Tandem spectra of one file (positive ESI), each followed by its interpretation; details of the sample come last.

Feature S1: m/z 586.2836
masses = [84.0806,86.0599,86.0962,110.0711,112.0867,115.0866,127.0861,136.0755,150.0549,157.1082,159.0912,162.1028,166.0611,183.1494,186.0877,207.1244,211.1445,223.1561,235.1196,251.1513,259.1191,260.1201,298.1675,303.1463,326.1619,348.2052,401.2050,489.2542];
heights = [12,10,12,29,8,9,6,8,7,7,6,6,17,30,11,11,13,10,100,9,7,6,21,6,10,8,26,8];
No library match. No formula scored well. By mass alone: 110.0711 C5H8N3+, 86.0962 C5H12N+, 84.0806 C5H10N+. tR 2.7 min.

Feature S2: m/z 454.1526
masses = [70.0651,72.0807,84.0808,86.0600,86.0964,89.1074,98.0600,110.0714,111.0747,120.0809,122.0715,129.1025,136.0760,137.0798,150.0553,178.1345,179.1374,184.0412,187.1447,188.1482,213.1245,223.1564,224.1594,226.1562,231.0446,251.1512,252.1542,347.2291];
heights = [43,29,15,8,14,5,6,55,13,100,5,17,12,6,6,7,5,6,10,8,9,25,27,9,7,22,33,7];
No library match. No formula scored well. By mass alone: 120.0809 C8H10N+, 110.0714 C5H8N3+, 70.0651 C4H8N+. tR 2.8 min.

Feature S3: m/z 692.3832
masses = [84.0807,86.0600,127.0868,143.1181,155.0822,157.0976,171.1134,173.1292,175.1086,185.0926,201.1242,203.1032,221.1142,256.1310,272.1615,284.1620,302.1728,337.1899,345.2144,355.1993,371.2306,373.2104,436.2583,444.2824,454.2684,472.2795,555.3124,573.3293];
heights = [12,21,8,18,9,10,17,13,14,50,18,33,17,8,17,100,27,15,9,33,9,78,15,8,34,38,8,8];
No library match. No formula scored well. By mass alone: 171.1134 C8H15N2O2+, 143.1181 C7H15N2O+, 86.0600 C4H8NO+. tR 2.8 min.

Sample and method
Source: Burkholderia
Acquired on: Orbitrap ID-X
Preparation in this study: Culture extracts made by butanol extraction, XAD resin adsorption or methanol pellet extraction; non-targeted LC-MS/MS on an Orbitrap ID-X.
Extract: XAD resin
Genotype: empty vector control
Method: Orbitrap ID-X LC-MS/MS
Dataset: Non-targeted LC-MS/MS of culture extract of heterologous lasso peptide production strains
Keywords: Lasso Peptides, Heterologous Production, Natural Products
